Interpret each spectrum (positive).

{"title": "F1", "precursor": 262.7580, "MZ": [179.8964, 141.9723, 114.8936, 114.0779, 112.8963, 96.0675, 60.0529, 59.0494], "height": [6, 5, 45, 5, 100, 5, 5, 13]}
Likely inorganic or metal-containing ion. This scan alone may not settle the call. The spectrum may be mixed. Retention time: 21.2 min. CE 35.

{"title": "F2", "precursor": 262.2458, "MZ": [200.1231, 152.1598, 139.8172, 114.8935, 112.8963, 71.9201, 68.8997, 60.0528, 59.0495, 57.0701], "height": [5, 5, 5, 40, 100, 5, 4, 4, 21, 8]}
Composition C15H33O3+; not identified further. The selected precursor is its M+1 isotope peak. Retention time: 21.2 min. CE 35.

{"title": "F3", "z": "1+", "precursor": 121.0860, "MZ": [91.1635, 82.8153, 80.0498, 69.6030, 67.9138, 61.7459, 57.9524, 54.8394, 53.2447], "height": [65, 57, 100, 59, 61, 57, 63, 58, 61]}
Tentative composition C5H13O3+. Much of the strong signal is not assigned to this ion. Retention time: 21.2 min. CE 35.

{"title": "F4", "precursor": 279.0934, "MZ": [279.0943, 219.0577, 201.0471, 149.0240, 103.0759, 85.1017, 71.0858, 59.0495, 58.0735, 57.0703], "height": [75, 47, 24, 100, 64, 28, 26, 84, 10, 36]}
Tentative composition C18H16OP+. The spectrum may be mixed. Retention time: 21.2 min. CE 35.

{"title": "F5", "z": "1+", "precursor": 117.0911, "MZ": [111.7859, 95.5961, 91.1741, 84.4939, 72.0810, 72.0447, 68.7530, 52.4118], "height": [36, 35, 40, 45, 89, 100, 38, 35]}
C6H13O2+; most likely C6H12O2 as [M+H]+. No structure assigned. Much of the strong signal is not assigned to this ion. Retention time: 21.2 min. CE 35.

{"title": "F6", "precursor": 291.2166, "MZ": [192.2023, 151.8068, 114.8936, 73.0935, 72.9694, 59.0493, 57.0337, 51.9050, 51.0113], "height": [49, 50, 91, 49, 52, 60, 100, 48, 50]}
Tentative composition C15H31O5+. Much of the strong signal is not assigned to this ion. Retention time: 21.2 min. CE 35.

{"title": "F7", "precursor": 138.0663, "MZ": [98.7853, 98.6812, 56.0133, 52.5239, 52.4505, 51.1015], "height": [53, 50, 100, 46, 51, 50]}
Composition C6H8N3O+; not identified further. This scan alone may not settle the call. Much of the strong signal is not assigned to this ion. Retention time: 21.2 min. CE 35.

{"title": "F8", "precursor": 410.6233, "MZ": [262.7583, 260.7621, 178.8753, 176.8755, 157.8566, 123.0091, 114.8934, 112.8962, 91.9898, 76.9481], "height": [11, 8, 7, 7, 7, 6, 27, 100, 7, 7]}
Likely inorganic or metal-containing ion. This scan alone may not settle the call. Retention time: 21.2 min. CE 35.

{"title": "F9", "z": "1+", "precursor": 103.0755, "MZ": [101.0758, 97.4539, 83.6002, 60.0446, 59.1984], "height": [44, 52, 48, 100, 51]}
Composition C5H11O2+; not identified further. This scan alone may not settle the call. Much of the strong signal is not assigned to this ion. Retention time: 21.2 min. CE 35.

{"title": "F10", "z": "1+", "precursor": 80.0496, "MZ": [80.0499, 76.2238, 54.9923, 53.0389, 52.6886], "height": [100, 2, 2, 9, 2], "annotation": ["C5H6N+ precursor", "", "", "C4H5+", ""]}
Composition C5H6N+; not identified further. This scan alone may not settle the call. Retention time: 21.2 min. CE 35.

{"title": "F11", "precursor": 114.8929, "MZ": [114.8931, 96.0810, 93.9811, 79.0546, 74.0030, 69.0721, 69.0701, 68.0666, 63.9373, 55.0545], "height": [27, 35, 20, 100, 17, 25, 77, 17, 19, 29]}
Unknown. Retention time: 21.2 min. CE 35.

{"title": "F12", "z": "1+", "precursor": 193.1435, "MZ": [137.5886, 135.0290, 133.3813, 130.9388, 125.7667, 122.3369, 96.2014, 92.7042, 86.5547, 59.0495], "height": [5, 5, 5, 5, 5, 6, 6, 5, 6, 100], "annotation": ["", "", "", "", "", "", "", "", "", "C3H7O+"]}
Composition C9H21O4+; not identified further. Retention time: 21.3 min. CE 35.

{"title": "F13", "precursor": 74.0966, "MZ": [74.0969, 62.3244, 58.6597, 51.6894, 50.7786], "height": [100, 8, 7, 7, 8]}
Tentative composition C4H12N+. This scan alone may not settle the call. Retention time: 21.3 min. CE 35.

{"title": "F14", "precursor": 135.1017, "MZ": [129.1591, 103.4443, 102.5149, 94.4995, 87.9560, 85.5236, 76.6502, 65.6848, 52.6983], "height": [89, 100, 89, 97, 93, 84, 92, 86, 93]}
Composition C6H15O3+; not identified further. This scan alone may not settle the call. Much of the strong signal is not assigned to this ion. Retention time: 21.3 min. CE 35.

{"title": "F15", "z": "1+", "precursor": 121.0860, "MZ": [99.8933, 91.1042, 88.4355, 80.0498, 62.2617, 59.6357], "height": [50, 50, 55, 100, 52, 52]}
C5H13O3+; most likely C5H12O3 as [M+H]+. No structure assigned. Much of the strong signal is not assigned to this ion. Retention time: 21.3 min. CE 35.

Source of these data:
Organism: Vibrio cholerae
Instrument: Thermo Fusion Orbitrap
Method: hilic pos
Material: bacterial cells
Strain: N16961 background
Sample: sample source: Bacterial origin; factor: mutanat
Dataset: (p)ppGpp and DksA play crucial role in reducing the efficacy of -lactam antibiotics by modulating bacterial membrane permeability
